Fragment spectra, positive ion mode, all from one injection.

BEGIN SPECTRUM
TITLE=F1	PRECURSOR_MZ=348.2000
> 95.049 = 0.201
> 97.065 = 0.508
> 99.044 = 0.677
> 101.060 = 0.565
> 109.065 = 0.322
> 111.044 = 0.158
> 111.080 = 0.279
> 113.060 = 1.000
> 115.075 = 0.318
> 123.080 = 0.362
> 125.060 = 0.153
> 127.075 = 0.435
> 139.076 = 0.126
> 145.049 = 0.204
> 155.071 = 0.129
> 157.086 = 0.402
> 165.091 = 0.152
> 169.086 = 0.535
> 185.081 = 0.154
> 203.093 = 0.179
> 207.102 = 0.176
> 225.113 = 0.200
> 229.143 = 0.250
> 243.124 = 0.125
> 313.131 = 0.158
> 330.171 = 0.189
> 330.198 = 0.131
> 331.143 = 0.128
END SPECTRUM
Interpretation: Ion C16H30NO7+, likely [M+NH4]+ of C16H26O7; structure open. It comes off at 1.2 min.
Assigned peaks: 229.143: C12H21O4+ | 185.081: C9H13O4+ | 169.086: C9H13O3+ | 165.091: C10H13O2+ | 157.086: C8H13O3+ | 155.071: C8H11O3+ | 145.049: C6H9O4+ | 127.075: C7H11O2+ | 125.060: C7H9O2+ | 123.080: C8H11O+ | 115.075: C6H11O2+ | 113.060: C6H9O2+ | 111.080: C7H11O+ | 111.044: C6H7O2+ | 109.065: C7H9O+ | 101.060: C5H9O2+ | 99.044: C5H7O2+ | 97.065: C6H9O+ | 95.049: C6H7O+

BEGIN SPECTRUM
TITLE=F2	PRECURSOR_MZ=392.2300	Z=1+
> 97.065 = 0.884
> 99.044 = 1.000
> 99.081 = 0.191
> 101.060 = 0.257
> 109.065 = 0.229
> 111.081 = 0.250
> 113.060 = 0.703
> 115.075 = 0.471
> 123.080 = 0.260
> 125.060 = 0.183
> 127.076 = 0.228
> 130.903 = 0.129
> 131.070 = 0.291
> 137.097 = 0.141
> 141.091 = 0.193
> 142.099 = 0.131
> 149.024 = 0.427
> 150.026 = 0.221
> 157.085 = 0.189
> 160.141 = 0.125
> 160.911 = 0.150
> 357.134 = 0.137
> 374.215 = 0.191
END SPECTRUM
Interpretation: Fragments with one fitting formula: 141.091 C8H13O2+, 137.097 C9H13O+, 131.070 C6H11O3+, 127.076 C7H11O2+, 125.060 C7H9O2+, 123.080 C8H11O+, 115.075 C6H11O2+, 113.060 C6H9O2+, 109.065 C7H9O+, 101.060 C5H9O2+, 99.081 C6H11O+, 99.044 C5H7O2+, 97.065 C6H9O+. No formula scored well. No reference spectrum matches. It comes off at 1.1 min.

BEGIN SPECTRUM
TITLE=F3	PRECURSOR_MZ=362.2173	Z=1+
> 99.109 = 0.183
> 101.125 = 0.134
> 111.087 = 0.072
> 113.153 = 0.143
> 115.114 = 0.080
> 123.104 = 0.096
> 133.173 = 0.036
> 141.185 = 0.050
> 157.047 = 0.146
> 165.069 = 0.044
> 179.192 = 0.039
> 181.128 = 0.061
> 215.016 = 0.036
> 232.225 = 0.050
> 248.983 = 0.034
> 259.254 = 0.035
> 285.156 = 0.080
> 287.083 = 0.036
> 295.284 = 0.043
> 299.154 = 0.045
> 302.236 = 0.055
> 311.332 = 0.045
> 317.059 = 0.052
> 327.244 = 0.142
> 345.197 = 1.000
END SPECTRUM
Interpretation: Ion formula C17H32NO7+; adduct and structure open. This scan alone may not settle the call. Some main peaks are unassigned, so the spectrum may be mixed. It comes off at 1.1 min.

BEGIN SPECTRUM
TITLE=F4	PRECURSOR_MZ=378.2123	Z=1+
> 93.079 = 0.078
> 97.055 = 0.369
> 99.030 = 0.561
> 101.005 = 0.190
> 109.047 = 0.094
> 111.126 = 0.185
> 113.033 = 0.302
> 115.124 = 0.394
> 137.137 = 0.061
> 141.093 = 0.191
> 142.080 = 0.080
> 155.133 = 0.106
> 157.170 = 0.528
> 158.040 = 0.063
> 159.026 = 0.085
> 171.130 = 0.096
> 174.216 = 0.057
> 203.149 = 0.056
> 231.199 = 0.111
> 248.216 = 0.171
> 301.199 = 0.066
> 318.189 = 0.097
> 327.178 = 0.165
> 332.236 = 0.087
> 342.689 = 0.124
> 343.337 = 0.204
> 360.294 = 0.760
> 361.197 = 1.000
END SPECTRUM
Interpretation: Ion formula C17H32NO8+; adduct and structure open. This scan alone may not settle the call. Some main peaks are unassigned, so the spectrum may be mixed. It comes off at 1.3 min.

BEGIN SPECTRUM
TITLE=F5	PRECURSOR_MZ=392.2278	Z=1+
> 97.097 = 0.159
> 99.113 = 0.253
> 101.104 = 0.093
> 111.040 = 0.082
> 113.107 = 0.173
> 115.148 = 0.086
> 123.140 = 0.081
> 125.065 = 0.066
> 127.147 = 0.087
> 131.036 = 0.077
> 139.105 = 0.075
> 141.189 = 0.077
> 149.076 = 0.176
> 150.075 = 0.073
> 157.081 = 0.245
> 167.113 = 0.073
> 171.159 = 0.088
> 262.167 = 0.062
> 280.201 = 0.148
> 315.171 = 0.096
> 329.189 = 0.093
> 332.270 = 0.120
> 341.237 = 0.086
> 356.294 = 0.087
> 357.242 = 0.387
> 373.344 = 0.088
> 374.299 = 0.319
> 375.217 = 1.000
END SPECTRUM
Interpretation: Fragments with one fitting formula: 115.148 C8H19+, 113.107 C6H13N2+. No formula scored well. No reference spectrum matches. It comes off at 0.9 min.

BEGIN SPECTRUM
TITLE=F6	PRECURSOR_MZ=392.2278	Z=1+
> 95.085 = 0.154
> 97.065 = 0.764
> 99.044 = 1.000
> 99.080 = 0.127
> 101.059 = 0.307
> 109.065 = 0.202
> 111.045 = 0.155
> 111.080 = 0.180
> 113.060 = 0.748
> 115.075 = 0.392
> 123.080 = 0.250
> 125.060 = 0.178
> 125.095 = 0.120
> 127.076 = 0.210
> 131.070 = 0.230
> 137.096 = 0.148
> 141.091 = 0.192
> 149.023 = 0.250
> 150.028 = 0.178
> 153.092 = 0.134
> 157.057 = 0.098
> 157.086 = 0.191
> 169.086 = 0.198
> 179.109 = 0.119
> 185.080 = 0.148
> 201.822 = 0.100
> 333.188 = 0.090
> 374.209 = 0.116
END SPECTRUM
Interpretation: Ion formula probably C18H34NO8+. It comes off at 0.9 min.
Assigned peaks: 169.086: C9H13O3+ | 157.086: C8H13O3+ | 149.023: C8H5O3+ | 141.091: C8H13O2+ | 137.096: C9H13O+ | 131.070: C6H11O3+ | 127.076: C7H11O2+ | 125.095: C8H13O+ | 125.060: C7H9O2+ | 123.080: C8H11O+ | 115.075: C6H11O2+ | 113.060: C6H9O2+ | 111.080: C7H11O+ | 111.045: C6H7O2+ | 109.065: C7H9O+ | 101.059: C5H9O2+ | 99.080: C6H11O+ | 99.044: C5H7O2+ | 97.065: C6H9O+ | 95.085: C7H11+

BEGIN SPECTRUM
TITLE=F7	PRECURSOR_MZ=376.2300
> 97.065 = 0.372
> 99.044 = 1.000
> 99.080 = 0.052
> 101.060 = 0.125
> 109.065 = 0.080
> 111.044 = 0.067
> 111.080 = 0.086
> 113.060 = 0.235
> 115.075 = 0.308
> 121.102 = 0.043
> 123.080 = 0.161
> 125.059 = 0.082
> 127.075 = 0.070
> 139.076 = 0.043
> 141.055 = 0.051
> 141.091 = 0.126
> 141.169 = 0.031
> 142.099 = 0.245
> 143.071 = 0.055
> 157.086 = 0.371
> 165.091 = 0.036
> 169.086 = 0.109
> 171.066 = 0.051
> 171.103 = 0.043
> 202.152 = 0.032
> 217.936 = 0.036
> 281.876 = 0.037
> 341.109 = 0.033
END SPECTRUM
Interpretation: Tentative formulas, best first: C16H35NNaO7+, score 0.83. The first would be C16H35NO7 as [M+Na]+. Assuming C16H35NNaO7+: peaks explained: 171.066 C8H11O4+, 169.086 C9H13O3+, 157.086 C8H13O3+, 143.071 C7H11O3+, 141.091 C8H13O2+, 141.055 C7H9O3+, 139.076 C8H11O2+, 127.075 C7H11O2+, 125.059 C7H9O2+, 123.080 C8H11O+, 121.102 C9H13+, 115.075 C6H11O2+, 113.060 C6H9O2+, 111.080 C7H11O+, 111.044 C6H7O2+, 109.065 C7H9O+, 101.060 C5H9O2+, 99.080 C6H11O+, 99.044 C5H7O2+, 97.065 C6H9O+. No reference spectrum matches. It comes off at 0.8 min.

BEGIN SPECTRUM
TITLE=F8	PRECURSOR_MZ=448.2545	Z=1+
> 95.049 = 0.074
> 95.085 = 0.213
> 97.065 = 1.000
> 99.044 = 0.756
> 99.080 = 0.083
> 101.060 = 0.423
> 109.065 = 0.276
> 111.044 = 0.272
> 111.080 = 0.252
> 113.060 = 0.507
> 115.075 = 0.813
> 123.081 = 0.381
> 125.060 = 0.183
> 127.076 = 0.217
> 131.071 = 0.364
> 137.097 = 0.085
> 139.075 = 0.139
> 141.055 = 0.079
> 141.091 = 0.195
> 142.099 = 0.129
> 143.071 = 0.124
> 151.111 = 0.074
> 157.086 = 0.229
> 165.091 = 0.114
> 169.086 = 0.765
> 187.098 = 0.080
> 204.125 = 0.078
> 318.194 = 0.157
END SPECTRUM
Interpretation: Ion formula probably C21H38NO9+. It comes off at 1.2 min.
Assigned peaks: 169.086: C9H13O3+ | 165.091: C10H13O2+ | 157.086: C8H13O3+ | 151.111: C10H15O+ | 143.071: C7H11O3+ | 141.091: C8H13O2+ | 141.055: C7H9O3+ | 139.075: C8H11O2+ | 131.071: C6H11O3+ | 127.076: C7H11O2+ | 125.060: C7H9O2+ | 123.081: C8H11O+ | 115.075: C6H11O2+ | 113.060: C6H9O2+ | 111.080: C7H11O+ | 111.044: C6H7O2+ | 109.065: C7H9O+ | 101.060: C5H9O2+ | 99.080: C6H11O+ | 99.044: C5H7O2+ | 97.065: C6H9O+ | 95.085: C7H11+ | 95.049: C6H7O+

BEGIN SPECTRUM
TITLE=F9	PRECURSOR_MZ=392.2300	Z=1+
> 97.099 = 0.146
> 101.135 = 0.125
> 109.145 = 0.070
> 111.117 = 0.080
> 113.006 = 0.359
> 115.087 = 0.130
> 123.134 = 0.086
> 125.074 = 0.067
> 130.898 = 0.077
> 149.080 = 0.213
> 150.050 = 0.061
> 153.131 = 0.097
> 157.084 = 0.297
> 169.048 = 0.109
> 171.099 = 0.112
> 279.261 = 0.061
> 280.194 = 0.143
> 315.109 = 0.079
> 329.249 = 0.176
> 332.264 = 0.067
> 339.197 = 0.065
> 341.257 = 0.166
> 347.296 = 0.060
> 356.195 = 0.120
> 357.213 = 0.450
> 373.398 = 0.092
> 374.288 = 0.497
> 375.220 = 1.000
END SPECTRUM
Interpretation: Fragments with one fitting formula: 115.087 C5H11N2O+, 111.117 C8H15+. No formula scored well. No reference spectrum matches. It comes off at 1.1 min.

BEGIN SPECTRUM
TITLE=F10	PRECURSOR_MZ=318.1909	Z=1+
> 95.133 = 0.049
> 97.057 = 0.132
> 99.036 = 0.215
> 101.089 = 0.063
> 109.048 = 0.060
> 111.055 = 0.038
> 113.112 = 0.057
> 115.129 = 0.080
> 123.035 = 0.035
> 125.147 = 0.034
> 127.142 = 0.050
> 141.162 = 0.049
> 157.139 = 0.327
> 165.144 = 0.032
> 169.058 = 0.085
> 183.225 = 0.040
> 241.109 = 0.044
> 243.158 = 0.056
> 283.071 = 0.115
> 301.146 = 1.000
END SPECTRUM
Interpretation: Ion formula C15H28NO6+; adduct and structure open. This scan alone may not settle the call. Some main peaks are unassigned, so the spectrum may be mixed. It comes off at 0.9 min.

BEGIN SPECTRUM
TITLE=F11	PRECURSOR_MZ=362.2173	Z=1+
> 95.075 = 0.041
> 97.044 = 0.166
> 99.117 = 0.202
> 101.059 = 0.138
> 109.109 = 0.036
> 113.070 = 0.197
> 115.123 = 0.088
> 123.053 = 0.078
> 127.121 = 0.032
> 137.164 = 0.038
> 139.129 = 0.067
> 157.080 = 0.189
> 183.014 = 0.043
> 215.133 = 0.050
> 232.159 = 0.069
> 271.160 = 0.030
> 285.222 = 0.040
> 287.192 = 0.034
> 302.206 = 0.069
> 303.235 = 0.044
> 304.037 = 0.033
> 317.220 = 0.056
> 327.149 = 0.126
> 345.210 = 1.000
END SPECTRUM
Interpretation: Ion formula C17H32NO7+; adduct and structure open. This scan alone may not settle the call. Some main peaks are unassigned, so the spectrum may be mixed. It comes off at 1.3 min.

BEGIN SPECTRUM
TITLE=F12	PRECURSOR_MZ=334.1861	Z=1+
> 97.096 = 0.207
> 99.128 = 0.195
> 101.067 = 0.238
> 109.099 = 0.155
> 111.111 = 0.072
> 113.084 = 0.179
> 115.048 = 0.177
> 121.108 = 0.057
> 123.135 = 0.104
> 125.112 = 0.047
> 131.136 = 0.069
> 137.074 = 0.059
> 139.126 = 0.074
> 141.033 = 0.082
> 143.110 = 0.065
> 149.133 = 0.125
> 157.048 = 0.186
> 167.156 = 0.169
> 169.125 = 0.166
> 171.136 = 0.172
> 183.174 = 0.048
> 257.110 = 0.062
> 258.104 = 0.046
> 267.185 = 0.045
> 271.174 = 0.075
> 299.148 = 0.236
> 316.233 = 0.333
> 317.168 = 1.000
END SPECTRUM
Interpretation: Losses from the precursor: H2O + NH3 to 299.148. No formula scored well. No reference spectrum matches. It comes off at 1.3 min.

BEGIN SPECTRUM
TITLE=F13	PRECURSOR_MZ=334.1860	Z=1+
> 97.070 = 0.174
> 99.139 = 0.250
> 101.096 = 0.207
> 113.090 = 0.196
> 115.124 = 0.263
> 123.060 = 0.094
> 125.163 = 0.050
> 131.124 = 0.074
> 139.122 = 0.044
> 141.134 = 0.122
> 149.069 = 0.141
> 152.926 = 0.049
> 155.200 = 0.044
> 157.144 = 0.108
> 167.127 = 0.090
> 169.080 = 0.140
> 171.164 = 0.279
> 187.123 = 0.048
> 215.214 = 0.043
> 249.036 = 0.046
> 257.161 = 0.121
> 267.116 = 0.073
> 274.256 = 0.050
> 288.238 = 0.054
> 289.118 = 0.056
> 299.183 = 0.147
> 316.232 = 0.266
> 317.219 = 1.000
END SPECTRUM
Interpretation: Ion formula probably C15H28NO7+. The call may need more than this one scan. Some main peaks are unassigned, so the spectrum may be mixed. It comes off at 1.1 min.

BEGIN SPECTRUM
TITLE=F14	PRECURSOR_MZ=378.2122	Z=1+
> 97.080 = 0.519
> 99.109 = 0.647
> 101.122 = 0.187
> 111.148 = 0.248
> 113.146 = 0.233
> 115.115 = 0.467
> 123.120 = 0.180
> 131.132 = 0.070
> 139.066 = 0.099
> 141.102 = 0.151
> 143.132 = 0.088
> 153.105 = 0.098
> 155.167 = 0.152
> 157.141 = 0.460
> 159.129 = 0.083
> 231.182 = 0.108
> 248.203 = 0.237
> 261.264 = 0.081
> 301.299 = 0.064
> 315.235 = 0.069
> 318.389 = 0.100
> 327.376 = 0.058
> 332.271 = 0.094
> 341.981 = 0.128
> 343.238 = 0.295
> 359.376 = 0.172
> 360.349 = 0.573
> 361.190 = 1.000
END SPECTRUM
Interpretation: Ion formula C17H32NO8+; adduct and structure open. This scan alone may not settle the call. Some main peaks are unassigned, so the spectrum may be mixed. It comes off at 1.1 min.

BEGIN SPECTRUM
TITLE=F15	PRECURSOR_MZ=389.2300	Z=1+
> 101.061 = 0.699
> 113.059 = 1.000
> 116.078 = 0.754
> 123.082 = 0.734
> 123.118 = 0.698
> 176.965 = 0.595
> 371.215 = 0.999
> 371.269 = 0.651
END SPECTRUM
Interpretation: Ion C21H34NaO5+, likely [M+Na]+ of C21H34O5; structure open. It comes off at 0.8 min.

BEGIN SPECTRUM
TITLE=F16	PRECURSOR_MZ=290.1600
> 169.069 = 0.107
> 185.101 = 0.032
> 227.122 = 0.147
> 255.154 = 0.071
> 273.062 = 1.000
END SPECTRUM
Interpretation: Ion formula C13H24NO6+; adduct and structure open. This scan alone may not settle the call. Some main peaks are unassigned, so the spectrum may be mixed. It comes off at 1.0 min.

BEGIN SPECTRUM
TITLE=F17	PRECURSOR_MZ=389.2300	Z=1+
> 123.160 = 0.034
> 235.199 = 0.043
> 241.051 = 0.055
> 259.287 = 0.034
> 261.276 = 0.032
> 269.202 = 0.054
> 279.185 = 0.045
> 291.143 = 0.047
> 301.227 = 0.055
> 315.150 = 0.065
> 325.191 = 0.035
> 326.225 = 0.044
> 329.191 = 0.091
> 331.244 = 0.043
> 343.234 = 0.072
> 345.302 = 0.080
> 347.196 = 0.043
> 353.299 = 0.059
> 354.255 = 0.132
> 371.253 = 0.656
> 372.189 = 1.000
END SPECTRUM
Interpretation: Ion formula probably C21H34NaO5+. This scan alone may not settle the call. It comes off at 0.8 min.

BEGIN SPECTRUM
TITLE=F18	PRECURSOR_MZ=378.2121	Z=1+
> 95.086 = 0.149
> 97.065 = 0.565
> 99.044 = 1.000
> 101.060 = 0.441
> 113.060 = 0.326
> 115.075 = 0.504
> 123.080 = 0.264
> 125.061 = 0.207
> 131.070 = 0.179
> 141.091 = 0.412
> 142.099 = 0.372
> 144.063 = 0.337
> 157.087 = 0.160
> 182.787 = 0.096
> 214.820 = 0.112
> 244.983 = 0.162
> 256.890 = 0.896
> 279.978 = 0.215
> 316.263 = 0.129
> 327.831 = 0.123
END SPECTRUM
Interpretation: Ion formula probably C17H32NO8+. This scan alone may not settle the call. It comes off at 0.9 min.
Assigned peaks: 157.087: C8H13O3+ | 141.091: C8H13O2+ | 131.070: C6H11O3+ | 123.080: C8H11O+ | 115.075: C6H11O2+ | 113.060: C6H9O2+ | 101.060: C5H9O2+ | 99.044: C5H7O2+ | 97.065: C6H9O+ | 95.086: C7H11+

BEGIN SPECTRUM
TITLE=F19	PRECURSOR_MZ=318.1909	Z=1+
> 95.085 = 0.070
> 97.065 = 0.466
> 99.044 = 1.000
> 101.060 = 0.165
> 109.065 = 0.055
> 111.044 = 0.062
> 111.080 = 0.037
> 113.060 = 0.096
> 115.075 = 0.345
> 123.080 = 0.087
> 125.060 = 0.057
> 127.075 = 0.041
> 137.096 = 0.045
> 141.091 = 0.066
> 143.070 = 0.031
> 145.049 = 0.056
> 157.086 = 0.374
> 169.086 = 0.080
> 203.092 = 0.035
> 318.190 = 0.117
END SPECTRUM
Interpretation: Ion C15H28NO6+, likely [M+NH4]+ of C15H24O6; structure open. It comes off at 1.3 min.
Assigned peaks: 318.190: C15H28NO6+ precursor | 169.086: C9H13O3+ | 157.086: C8H13O3+ | 145.049: C6H9O4+ | 141.091: C8H13O2+ | 137.096: C9H13O+ | 127.075: C7H11O2+ | 125.060: C7H9O2+ | 123.080: C8H11O+ | 115.075: C6H11O2+ | 113.060: C6H9O2+ | 111.044: C6H7O2+ | 109.065: C7H9O+ | 101.060: C5H9O2+ | 99.044: C5H7O2+ | 97.065: C6H9O+ | 95.085: C7H11+
Structure candidates for C15H24O6 [M+NH4]+, most likely first: CC=COC1C(C2COC(C)(C)O2)OC2OC(C)(C)OC21: 0.11 | other: 0.89

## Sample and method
Sample origin: Homo sapiens
MS platform: LTQ Velos ETD
Material: blood plasma
Method: LC-MS/MS lipidomics, positive mode
Study: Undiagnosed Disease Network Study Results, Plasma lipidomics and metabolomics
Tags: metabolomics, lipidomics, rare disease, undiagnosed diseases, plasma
